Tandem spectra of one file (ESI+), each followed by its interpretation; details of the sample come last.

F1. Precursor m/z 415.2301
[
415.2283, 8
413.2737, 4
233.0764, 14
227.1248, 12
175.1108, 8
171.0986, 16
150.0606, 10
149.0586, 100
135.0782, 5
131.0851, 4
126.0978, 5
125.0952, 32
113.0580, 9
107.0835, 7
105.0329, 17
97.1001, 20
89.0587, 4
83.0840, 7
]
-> Composition C21H35O8+; not identified further. A better scan would help confirm this. Estimated probability 0.92. Retention time: 278 s.

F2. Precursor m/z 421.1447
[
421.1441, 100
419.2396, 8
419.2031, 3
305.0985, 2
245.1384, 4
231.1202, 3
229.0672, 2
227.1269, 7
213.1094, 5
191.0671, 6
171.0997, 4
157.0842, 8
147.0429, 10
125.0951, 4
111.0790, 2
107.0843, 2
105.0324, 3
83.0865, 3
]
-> Low-mass fragments fit 83.0865 C6H11+. Retention time: 264 s.

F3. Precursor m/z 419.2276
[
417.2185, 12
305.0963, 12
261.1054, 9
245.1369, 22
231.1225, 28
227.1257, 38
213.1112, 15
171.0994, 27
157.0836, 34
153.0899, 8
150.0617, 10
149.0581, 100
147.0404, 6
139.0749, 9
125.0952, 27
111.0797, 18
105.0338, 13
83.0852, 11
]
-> Tentative composition C20H35O9+. Retention time: 266 s.

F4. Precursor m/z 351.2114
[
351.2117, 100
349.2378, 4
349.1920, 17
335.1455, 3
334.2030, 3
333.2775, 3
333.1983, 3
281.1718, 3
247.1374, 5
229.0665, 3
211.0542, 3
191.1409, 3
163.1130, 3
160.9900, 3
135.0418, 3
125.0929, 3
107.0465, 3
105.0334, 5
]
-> Precursor loses H2O to 333.1983. Tentative composition C18H32NaO5+. A better scan would help confirm this. Retention time: 294 s.

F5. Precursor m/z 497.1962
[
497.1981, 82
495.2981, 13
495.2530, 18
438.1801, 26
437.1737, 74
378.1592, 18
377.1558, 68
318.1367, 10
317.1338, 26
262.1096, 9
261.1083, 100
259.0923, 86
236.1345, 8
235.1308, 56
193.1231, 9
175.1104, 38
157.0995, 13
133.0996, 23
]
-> Likely metal adduct ion. Estimated probability 0.51. Retention time: 284 s.

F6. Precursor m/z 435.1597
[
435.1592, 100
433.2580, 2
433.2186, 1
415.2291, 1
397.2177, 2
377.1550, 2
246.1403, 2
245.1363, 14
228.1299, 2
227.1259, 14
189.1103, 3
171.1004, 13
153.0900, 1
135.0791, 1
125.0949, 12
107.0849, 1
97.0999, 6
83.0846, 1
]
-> Tentative composition C20H28NaO9+. A better scan would help confirm this. Estimated probability 0.62. Retention time: 277 s.

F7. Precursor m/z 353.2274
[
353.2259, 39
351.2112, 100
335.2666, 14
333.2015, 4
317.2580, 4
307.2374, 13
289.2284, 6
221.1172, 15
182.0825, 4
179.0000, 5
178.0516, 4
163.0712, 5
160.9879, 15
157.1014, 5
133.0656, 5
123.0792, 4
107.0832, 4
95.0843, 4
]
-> Tentative composition C18H34NaO5+. A better scan would help confirm this. Retention time: 274 s.

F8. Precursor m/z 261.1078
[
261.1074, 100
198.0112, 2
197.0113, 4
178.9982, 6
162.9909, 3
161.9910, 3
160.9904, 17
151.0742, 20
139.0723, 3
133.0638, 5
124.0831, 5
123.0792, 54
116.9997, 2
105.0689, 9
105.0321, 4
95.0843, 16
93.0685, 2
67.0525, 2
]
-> Tentative composition C13H18NaO4+. Estimated probability 0.69. Retention time: 271 s.
Structure candidates for C13H18O4 [M+Na]+, most likely first: CC(C)C(=O)OC1(C)C2CC3CC2C(=O)OC31 0.09 | CC(C)C(=O)OC1(C)C2CC3C(=O)OC1C3C2 0.08 | CC(C)C(=O)OC1C2CCC3C(C2)C(=O)OC31 0.08 | CC(C)C(=O)OC1CC2CC1C1COC(=O)C21 0.05 | not listed 0.70

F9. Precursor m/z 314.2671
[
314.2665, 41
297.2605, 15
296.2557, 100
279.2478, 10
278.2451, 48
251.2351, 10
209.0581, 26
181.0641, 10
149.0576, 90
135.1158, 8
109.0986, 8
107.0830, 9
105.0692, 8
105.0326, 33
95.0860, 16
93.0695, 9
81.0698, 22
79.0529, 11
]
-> Precursor loses H2O to 296.2557, 2 H2O to 278.2451. Composition C18H36NO3+; not identified further. A better scan would help confirm this. Estimated probability 0.93. Retention time: 280 s.

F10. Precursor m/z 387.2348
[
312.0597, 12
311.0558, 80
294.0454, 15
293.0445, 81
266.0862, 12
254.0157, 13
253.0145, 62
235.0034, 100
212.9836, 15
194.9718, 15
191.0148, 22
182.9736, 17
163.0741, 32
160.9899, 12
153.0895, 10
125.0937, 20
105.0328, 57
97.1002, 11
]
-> Likely calcium adduct ion: CaC18H39N2O2S+. Estimated probability 0.51. Retention time: 272 s.

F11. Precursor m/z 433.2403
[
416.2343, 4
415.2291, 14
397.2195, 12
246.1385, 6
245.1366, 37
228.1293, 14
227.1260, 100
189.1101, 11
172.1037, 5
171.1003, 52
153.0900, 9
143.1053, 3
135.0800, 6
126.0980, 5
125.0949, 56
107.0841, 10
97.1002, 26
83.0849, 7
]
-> Precursor loses H2O to 415.2291, 2 H2O to 397.2195. Tentative composition C21H37O9+. Retention time: 281 s.

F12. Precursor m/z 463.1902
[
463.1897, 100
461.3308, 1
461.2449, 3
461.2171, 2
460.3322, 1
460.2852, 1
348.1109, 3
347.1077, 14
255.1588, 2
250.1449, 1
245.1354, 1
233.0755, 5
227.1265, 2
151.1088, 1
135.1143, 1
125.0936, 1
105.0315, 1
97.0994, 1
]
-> Tentative composition C22H32NaO9+. A better scan would help confirm this. Estimated probability 0.72. Retention time: 307 s.

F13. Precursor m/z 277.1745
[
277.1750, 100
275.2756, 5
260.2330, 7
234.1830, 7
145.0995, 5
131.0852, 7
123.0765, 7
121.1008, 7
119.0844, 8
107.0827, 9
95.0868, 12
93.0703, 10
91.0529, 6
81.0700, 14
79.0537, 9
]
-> Tentative composition C15H26NaO3+. A better scan would help confirm this. Estimated probability 0.56. Retention time: 309 s.

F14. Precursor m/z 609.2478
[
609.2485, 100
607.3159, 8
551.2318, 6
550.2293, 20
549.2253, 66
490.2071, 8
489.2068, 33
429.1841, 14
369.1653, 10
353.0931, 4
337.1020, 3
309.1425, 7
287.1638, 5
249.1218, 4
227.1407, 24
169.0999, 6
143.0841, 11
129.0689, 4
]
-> Precursor loses C2H4O2 to 549.2253, C6H12O6 to 429.1841. Ion C28H42NaO13+, likely [M+Na]+ of C28H42O13; structure open. A better scan would help confirm this. Estimated probability 0.90. Retention time: 302 s.

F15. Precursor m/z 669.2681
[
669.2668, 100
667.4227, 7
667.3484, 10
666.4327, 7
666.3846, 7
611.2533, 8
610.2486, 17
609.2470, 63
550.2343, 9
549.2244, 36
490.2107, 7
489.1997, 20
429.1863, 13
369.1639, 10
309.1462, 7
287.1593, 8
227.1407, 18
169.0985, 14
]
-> Precursor loses C2H4O2 to 609.2470, C6H12O6 to 489.1997. Tentative composition C30H46NaO15+. A better scan would help confirm this. Estimated probability 0.72. Retention time: 306 s.

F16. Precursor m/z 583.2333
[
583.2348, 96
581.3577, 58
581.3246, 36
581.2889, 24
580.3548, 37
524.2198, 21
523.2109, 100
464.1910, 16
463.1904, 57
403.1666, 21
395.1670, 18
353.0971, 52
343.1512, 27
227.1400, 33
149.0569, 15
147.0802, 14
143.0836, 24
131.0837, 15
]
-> Precursor loses C2H4O2 to 523.2109, C6H12O6 to 403.1666. Tentative composition C26H40NaO13+. A better scan would help confirm this. Estimated probability 0.70. Retention time: 303 s.

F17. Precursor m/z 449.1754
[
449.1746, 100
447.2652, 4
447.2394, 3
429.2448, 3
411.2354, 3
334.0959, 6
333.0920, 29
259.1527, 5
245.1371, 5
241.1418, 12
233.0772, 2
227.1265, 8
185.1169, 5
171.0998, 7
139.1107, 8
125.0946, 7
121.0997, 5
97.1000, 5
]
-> Tentative composition C21H30NaO9+. A better scan would help confirm this. Estimated probability 0.69. Retention time: 293 s.

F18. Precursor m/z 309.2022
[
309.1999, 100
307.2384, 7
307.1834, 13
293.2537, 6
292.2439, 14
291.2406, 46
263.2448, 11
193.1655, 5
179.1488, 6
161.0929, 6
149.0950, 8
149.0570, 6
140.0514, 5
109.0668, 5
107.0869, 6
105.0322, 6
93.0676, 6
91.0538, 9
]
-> Low-mass fragments fit 109.0668 C7H9O+, 107.0869 C8H11+. Retention time: 277 s.

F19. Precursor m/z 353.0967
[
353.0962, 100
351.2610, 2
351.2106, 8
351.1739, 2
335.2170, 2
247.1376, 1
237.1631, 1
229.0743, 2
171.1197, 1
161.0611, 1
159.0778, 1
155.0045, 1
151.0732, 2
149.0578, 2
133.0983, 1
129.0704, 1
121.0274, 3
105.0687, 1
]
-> Tentative composition C18H18NaO6+. A better scan would help confirm this. Retention time: 297 s.

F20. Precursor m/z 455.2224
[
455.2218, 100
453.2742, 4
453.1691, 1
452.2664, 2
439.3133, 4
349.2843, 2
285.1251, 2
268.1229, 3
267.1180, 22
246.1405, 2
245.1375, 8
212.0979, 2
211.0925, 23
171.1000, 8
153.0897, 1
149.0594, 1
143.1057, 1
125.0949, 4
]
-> Tentative composition C21H36NaO9+. Retention time: 278 s.

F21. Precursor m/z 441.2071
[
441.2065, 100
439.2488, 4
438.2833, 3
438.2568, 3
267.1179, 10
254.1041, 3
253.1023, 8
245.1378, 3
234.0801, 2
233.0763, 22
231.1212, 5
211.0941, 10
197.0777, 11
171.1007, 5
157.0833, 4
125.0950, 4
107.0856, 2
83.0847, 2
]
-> Tentative composition C20H34NaO9+. A better scan would help confirm this. Estimated probability 0.64. Retention time: 265 s.

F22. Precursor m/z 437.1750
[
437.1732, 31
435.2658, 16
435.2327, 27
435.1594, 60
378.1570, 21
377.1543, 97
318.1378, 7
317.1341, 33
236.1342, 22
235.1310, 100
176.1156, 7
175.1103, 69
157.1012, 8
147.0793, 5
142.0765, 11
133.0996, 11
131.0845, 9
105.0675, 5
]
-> Precursor loses C2H4O2 to 377.1543. Ion C20H30NaO9+, likely [M+Na]+ of C20H30O9; structure open. Estimated probability 0.75. Retention time: 279 s.
Structure candidates for C20H30O9 [M+Na]+, most likely first: C=C(CCOC(C)=O)CC1CC(OC(C)=O)C(OC(C)=O)C(CCOC(C)=O)O1 0.07 | C=CC(CC(COC(C)=O)OC(C)=O)OC(C=C)CC(COC(C)=O)OC(C)=O 0.05 | not listed 0.88

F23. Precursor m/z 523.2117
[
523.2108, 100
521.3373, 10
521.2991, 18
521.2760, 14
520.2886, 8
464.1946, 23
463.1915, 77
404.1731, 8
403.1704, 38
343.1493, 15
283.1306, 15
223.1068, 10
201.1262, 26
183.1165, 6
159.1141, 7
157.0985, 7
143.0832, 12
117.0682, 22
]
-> Precursor loses C2H4O2 to 463.1915, C6H12O6 to 343.1493. Ion C24H36NaO11+, likely [M+Na]+ of C24H36O11; structure open. A better scan would help confirm this. Estimated probability 0.85. Retention time: 290 s.

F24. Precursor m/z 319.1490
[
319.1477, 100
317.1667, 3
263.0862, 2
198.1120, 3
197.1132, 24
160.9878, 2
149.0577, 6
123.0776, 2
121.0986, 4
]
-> Ranked ion formulas (unconfirmed): C13H23N2O7+ (score 0.13, explains 82%). Retention time: 296 s.

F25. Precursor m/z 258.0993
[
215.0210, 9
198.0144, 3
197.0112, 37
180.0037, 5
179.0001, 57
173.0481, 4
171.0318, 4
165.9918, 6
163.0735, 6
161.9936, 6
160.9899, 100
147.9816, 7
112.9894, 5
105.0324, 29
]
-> Likely metal adduct ion. Estimated probability 0.55. Retention time: 273 s.

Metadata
Organism: Homo sapiens
Mass spectrometer: maXis
Preparation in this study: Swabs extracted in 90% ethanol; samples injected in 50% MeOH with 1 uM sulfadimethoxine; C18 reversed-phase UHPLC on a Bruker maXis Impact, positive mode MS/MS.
Sample metadata: method: C18 RP-UHPLC, positive, Bruker maXis Impact; treatment: before probiotic supplement; clinical group: pregnant; material: rectal swab
Study: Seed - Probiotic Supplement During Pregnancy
